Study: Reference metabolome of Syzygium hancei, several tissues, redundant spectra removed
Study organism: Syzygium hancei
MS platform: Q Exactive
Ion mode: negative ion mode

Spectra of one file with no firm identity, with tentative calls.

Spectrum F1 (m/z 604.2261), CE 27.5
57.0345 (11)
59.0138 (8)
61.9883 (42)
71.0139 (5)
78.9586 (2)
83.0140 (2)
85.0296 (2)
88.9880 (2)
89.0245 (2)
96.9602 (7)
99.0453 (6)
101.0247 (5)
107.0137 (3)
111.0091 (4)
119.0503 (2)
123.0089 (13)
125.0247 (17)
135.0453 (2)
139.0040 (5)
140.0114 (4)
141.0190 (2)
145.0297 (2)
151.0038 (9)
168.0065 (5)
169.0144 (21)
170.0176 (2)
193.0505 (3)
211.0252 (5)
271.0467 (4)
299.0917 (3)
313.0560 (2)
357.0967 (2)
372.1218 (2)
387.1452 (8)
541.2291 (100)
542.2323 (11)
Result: By mass alone: 125.0247 C6H5O3-, 99.0453 C5H7O2-, 71.0139 C3H3O2-, 59.0138 C2H3O2-, 57.0345 C3H5O-.

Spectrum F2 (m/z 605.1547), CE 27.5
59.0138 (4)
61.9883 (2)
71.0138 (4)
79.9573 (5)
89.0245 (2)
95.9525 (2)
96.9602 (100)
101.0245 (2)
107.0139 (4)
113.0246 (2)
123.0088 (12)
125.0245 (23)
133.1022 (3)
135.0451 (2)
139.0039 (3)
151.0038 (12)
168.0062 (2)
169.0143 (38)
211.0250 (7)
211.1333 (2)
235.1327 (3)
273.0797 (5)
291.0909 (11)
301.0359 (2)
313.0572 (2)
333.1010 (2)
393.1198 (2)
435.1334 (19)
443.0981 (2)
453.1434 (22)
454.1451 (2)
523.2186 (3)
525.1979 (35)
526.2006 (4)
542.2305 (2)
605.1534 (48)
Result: Mass differences fit SO3 to 525.1979. By mass alone: 125.0245 C6H5O3-. Candidate ion formulas, none certain: C25H33O15S- (89% of fragment height).

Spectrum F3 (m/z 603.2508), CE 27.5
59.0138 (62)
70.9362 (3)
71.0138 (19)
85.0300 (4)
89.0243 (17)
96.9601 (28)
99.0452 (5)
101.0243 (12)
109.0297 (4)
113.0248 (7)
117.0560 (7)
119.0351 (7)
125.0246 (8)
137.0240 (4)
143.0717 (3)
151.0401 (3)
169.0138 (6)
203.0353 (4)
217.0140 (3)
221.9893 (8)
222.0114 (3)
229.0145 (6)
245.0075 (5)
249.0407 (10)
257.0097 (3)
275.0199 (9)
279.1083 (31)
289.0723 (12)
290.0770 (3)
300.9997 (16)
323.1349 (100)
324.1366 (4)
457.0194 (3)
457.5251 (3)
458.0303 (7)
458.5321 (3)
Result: Best ion formula, uncertain: C24H43O17-.
Assigned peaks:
  59.0138 = C2H3O2-
  71.0138 = C3H3O2-
  89.0243 = C3H5O3-
  99.0452 = C5H7O2-
  101.0243 = C4H5O3-
  109.0297 = C6H5O2-
  113.0248 = C5H5O3-
  117.0560 = C5H9O3-
  119.0351 = C4H7O4-
  125.0246 = C6H5O3-
  137.0240 = C7H5O3-
  169.0138 = C7H5O5-
  203.0353 = C11H7O4-
  249.0407 = C12H9O6-
  275.0199 = C13H7O7-
  279.1083 = C11H19O8-
  289.0723 = C15H13O6-
  323.1349 = C13H23O9-

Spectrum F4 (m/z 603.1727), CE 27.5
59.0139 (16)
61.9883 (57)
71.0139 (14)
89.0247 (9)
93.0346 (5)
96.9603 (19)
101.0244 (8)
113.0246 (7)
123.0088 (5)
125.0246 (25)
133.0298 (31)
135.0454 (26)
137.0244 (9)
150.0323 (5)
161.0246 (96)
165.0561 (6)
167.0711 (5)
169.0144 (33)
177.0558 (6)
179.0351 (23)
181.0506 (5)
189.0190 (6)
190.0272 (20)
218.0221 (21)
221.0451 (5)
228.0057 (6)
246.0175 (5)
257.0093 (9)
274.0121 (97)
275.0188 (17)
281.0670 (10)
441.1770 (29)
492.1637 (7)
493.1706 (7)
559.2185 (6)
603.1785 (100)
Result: By mass alone: 137.0244 C7H5O3-, 125.0246 C6H5O3-, 113.0246 C5H5O3-, 101.0244 C4H5O3-, 93.0346 C6H5O-, 89.0247 C3H5O3-, 71.0139 C3H3O2-, 59.0139 C2H3O2-.

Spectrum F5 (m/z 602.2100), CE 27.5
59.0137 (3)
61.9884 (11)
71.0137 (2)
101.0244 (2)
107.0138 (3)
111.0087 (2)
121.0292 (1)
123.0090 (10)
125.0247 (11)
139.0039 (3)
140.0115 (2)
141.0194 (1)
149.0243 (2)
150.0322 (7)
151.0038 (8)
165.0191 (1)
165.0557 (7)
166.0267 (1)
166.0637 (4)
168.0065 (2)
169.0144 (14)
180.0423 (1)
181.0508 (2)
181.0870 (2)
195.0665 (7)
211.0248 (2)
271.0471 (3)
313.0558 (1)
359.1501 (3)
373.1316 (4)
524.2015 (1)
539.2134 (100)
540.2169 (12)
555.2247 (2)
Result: Candidate ion formulas, none certain: C26H36NO15- (94% of fragment height). Assuming C26H36NO15-: assigned ions: 195.0665 C10H11O4-, 169.0144 C7H5O5-, 165.0557 C9H9O3-, 125.0247 C6H5O3-.

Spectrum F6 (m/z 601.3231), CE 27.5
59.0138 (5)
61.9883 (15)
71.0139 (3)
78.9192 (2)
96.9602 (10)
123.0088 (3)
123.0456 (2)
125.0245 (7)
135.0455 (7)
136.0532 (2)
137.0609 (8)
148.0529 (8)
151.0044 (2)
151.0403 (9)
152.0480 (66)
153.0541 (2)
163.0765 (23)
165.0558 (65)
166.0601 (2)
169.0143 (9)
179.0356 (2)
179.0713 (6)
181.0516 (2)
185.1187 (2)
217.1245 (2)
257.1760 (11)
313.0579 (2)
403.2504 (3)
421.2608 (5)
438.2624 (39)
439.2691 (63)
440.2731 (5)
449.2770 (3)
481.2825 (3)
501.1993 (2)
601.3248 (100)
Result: Best ion formula, uncertain: C30H49O12-. The call may need more than this one scan.
Assigned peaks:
  59.0138 = C2H3O2-
  71.0139 = C3H3O2-
  125.0245 = C6H5O3-
  135.0455 = C8H7O2-
  137.0609 = C8H9O2-
  148.0529 = C9H8O2-•
  151.0403 = C8H7O3-
  152.0480 = C8H8O3-•
  163.0765 = C10H11O2-
  165.0558 = C9H9O3-
  169.0143 = C7H5O5-
  179.0713 = C10H11O3-
  257.1760 = C14H25O4-
  403.2504 = C24H35O5- (loss of C6H14O7)
  421.2608 = C24H37O6- (loss of C6H12O6)
  438.2624 = C24H38O7-•
  481.2825 = C26H41O8- (loss of C4H8O4)
  601.3248 = precursor

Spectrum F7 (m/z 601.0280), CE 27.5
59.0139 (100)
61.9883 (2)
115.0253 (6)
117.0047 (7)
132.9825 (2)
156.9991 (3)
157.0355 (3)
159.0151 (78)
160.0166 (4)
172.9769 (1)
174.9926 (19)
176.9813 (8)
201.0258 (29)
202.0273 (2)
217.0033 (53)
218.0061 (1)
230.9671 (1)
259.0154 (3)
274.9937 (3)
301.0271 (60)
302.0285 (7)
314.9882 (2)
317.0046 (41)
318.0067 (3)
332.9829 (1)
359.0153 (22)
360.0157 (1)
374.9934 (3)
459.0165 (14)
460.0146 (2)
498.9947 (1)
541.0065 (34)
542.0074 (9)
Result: Mass differences fit C2H4O2 to 541.0065. By mass alone: 59.0139 C2H3O2-.

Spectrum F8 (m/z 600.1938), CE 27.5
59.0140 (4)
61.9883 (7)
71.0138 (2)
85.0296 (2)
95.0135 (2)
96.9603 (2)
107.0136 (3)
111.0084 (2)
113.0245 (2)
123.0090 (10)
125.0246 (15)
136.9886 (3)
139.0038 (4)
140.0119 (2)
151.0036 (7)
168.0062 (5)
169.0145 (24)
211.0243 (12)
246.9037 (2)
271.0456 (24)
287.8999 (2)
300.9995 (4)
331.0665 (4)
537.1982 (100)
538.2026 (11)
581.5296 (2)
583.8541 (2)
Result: Best ion formula, uncertain: C26H34NO15-.

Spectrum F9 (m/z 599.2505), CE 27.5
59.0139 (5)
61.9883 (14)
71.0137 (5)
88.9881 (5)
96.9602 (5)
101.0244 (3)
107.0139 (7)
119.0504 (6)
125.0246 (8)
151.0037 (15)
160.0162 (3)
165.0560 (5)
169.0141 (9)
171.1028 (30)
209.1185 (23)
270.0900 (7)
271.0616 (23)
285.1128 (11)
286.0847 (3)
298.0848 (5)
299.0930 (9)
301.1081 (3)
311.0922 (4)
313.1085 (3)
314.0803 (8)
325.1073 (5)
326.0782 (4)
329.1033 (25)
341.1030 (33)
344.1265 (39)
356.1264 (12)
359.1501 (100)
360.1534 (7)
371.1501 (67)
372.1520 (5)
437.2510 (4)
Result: Best ion formula, uncertain: C32H39O11-.
Assigned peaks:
  59.0139 = C2H3O2-
  71.0137 = C3H3O2-
  88.9881 = C2HO4-
  119.0504 = C8H7O-
  125.0246 = C6H5O3-
  165.0560 = C9H9O3-
  169.0141 = C7H5O5-
  171.1028 = C9H15O3-
  209.1185 = C12H17O3-
  271.0616 = C15H11O5-
  285.1128 = C17H17O4-
  299.0930 = C17H15O5-
  329.1033 = C18H17O6-
  341.1030 = C19H17O6-
  344.1265 = C19H20O6-•
  356.1264 = C20H20O6-•
  359.1501 = C20H23O6-
  371.1501 = C21H23O6-

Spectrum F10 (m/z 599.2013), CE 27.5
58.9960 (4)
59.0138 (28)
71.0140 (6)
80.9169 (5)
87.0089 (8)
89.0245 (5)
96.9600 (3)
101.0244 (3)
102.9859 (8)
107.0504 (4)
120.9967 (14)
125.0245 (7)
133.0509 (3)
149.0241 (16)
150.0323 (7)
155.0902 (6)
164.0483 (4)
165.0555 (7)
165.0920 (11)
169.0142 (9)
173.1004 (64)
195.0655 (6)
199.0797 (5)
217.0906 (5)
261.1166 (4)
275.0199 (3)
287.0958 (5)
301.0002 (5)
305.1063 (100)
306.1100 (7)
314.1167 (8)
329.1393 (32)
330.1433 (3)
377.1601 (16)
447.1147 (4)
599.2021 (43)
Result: By mass alone: 125.0245 C6H5O3-, 89.0245 C3H5O3-, 87.0089 C3H3O3-, 71.0140 C3H3O2-, 59.0138 C2H3O2-.

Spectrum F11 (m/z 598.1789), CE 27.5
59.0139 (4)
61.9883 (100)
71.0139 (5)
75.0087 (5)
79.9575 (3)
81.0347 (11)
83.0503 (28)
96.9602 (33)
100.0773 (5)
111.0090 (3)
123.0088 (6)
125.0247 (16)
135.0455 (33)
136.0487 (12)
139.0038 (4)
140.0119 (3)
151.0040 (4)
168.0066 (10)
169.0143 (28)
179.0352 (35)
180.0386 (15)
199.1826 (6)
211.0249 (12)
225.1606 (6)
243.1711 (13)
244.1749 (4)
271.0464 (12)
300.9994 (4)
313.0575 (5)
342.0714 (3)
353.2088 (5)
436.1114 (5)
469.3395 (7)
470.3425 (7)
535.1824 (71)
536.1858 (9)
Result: By mass alone: 125.0247 C6H5O3-, 83.0503 C5H7O-, 81.0347 C5H5O-, 75.0087 C2H3O3-.

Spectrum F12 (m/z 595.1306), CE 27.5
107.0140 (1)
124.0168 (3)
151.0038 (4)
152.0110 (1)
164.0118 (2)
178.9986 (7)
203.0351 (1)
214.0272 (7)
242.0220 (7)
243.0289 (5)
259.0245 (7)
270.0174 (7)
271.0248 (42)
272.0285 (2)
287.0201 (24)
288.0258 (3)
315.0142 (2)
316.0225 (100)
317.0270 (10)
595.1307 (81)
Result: [M-H]- of C26H28O16; a weak lead is CC1OC(Oc2c(-c3cc(O)c(O)c(O)c3)oc3cc(O)cc(O)c3c2=O)C(OC2OCC(O)C(O)C2O)C(O)C1O or something close to it. Likely class: Flavonoids.
Assigned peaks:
  259.0245 = C13H7O6-
  316.0225 = C15H8O8-•
  595.1307 = precursor

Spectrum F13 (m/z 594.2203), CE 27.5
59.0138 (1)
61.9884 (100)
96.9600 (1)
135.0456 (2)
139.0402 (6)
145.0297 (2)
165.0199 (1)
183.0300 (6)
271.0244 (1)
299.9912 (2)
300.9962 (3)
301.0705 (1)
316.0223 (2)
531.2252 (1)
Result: By mass alone: 139.0402 C7H7O3-. Candidate ion formulas, none certain: C29H40NO8S2- (96% of fragment height).

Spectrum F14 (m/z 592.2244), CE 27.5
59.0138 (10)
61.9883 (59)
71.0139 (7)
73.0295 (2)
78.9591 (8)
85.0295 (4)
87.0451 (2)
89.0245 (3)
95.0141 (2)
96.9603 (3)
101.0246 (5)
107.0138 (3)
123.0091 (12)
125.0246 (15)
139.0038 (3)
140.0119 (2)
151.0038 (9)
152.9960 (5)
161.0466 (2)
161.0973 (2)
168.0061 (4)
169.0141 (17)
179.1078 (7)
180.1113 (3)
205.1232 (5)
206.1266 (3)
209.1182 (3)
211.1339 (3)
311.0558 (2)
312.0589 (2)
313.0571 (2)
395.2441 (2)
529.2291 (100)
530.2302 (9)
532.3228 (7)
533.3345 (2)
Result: By mass alone: 125.0246 C6H5O3-, 71.0139 C3H3O2-, 59.0138 C2H3O2-.

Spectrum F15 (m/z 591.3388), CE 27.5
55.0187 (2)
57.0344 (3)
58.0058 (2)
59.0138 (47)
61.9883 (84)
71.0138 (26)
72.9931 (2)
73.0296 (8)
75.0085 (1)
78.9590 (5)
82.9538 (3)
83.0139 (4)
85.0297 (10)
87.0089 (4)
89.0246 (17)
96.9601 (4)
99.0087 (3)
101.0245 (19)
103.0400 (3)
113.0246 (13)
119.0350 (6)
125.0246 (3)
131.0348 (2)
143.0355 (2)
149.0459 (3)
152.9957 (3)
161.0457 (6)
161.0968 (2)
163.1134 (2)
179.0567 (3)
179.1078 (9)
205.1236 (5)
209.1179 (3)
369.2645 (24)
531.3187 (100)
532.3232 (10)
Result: Best ion formula, uncertain: C29H51O12-.
Assigned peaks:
  59.0138 = C2H3O2-
  71.0138 = C3H3O2-
  73.0296 = C3H5O2-
  85.0297 = C4H5O2-
  87.0089 = C3H3O3-
  89.0246 = C3H5O3-
  101.0245 = C4H5O3-
  113.0246 = C5H5O3-
  119.0350 = C4H7O4-
  161.0457 = C6H9O5-
  179.1078 = C11H15O2-
  205.1236 = C13H17O2-
  369.2645 = C21H37O5-
  531.3187 = C27H47O10- (loss of C2H4O2)
